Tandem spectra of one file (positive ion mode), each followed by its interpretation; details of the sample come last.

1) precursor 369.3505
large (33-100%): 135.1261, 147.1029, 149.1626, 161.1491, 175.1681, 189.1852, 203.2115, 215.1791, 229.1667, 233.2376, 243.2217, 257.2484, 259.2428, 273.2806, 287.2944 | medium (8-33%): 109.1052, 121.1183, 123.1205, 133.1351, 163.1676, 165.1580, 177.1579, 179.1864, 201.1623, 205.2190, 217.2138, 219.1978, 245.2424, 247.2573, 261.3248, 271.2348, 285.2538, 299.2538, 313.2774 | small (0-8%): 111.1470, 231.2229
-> Ion formula probably C27H45+. This scan alone may not settle the call. Much of the strong signal is not assigned to this ion. Elutes at 1750 s.

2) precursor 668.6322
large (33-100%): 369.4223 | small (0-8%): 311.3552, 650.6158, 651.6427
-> Composition C45H82NO2+; not identified further. This scan alone may not settle the call. Much of the strong signal is not assigned to this ion. Elutes at 1750 s.

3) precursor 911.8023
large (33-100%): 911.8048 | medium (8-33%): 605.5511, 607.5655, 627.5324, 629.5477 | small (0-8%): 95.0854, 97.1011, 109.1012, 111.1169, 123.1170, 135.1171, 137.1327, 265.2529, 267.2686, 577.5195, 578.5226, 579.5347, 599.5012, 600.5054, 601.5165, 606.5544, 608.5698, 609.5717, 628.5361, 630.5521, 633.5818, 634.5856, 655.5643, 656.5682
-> Ion C57H108NaO6+, likely [M+Na]+ of C57H108O6; structure open. Likely class: Glycerolipids. Elutes at 1756 s.
Peak formulas, by exact mass: 95.0854 C7H11+; 97.1011 C7H13+; 109.1012 C8H13+; 123.1170 C9H15+; 265.2529 C18H33O+; 267.2686 C18H35O+; 577.5195 C37H69O4+; 579.5347 C37H71O4+; 599.5012 C37H68NaO4+; 601.5165 C37H70NaO4+; 605.5511 C39H73O4+; 627.5324 C39H72NaO4+; 629.5477 C39H74NaO4+; 633.5818 C41H77O4+; 655.5643 C41H76NaO4+; 911.8048 precursor

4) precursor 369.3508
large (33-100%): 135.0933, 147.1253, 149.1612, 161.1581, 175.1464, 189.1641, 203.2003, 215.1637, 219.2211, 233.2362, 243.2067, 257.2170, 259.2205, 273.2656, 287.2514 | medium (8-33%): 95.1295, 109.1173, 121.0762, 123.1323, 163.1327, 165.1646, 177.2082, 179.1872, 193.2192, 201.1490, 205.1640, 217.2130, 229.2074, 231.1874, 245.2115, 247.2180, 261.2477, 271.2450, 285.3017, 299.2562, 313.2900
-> Ion formula probably C27H45+. This scan alone may not settle the call. Much of the strong signal is not assigned to this ion. Elutes at 1760 s.

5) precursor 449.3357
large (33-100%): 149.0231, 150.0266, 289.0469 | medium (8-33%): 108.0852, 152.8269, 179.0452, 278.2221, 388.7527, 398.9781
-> Ion formula probably C26H45N2O4+. This scan alone may not settle the call. Elutes at 1766 s.

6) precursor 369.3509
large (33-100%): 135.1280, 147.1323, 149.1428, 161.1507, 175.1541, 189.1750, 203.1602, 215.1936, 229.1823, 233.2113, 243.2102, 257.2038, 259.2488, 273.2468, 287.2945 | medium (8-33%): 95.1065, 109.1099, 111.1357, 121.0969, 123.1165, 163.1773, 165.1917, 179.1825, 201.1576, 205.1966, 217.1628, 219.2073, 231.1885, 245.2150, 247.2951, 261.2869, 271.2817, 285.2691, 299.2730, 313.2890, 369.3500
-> Ion formula probably C27H45+. Much of the strong signal is not assigned to this ion. Elutes at 1772 s.

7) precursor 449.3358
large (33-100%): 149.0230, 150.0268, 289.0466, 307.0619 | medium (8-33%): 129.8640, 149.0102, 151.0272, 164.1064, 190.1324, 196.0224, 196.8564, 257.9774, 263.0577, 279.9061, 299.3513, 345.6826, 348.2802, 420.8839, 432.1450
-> Ion formula probably C26H45N2O4+. This scan alone may not settle the call. Elutes at 1790 s.

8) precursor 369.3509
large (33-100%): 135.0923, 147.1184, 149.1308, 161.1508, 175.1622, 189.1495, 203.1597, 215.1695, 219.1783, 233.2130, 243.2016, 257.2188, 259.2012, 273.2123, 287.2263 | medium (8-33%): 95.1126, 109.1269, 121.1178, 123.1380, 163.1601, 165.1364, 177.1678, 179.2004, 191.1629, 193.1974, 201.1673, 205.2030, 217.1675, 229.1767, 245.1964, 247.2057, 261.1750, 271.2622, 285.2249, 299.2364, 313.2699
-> Ion formula probably C27H45+. This scan alone may not settle the call. Much of the strong signal is not assigned to this ion. Elutes at 1801 s.

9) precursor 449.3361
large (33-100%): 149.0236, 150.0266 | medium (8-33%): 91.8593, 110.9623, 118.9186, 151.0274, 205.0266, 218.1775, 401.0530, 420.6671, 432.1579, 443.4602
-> Ion formula probably C26H45N2O4+. Elutes at 1801 s.

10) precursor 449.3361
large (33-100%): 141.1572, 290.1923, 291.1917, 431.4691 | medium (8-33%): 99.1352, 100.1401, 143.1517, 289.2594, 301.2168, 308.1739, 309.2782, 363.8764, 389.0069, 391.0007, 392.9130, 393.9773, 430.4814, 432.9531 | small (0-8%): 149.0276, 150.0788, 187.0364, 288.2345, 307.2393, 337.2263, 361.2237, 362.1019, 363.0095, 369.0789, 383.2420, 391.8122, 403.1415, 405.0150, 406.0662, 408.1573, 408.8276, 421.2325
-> Ion formula probably C26H45N2O4+. This scan alone may not settle the call. Much of the strong signal is not assigned to this ion. Elutes at 1801 s.

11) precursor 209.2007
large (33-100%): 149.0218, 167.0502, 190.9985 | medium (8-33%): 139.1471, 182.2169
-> Composition C13H25N2+; not identified further. This scan alone may not settle the call. Much of the strong signal is not assigned to this ion. Elutes at 1806 s.

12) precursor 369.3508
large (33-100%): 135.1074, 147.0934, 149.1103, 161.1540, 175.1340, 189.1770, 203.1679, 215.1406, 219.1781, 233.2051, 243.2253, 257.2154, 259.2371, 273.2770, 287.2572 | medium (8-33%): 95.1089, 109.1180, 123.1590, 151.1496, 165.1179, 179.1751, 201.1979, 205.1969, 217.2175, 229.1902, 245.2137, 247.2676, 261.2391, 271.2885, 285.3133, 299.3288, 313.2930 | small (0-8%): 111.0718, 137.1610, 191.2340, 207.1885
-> Composition C27H45+; not identified further. This scan alone may not settle the call. Much of the strong signal is not assigned to this ion. Elutes at 1812 s.

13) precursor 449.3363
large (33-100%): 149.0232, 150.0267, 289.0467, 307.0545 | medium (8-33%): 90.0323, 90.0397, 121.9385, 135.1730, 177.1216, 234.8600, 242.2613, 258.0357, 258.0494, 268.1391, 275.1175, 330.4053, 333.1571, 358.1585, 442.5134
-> Ion formula probably C26H45N2O4+. Elutes at 1815 s.

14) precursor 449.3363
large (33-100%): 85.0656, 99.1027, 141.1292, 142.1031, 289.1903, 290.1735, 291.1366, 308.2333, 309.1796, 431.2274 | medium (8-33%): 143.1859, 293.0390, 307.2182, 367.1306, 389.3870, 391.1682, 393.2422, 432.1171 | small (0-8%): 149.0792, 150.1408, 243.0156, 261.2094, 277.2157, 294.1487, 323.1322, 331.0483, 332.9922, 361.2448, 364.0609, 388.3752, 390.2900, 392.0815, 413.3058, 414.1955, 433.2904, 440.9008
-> Ion formula probably C26H45N2O4+. This scan alone may not settle the call. Elutes at 1815 s.

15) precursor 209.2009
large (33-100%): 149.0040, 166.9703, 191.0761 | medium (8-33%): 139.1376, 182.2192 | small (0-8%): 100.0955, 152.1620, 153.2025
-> Likely siloxane background ion. This scan alone may not settle the call. Elutes at 1819 s.

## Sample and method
Species: Homo sapiens
Preparation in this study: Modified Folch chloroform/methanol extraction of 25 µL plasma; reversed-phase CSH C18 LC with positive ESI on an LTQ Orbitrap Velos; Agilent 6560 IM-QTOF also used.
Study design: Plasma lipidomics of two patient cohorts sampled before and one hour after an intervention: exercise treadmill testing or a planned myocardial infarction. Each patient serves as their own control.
Material: plasma
Extract: modified Folch chloroform/methanol
Method: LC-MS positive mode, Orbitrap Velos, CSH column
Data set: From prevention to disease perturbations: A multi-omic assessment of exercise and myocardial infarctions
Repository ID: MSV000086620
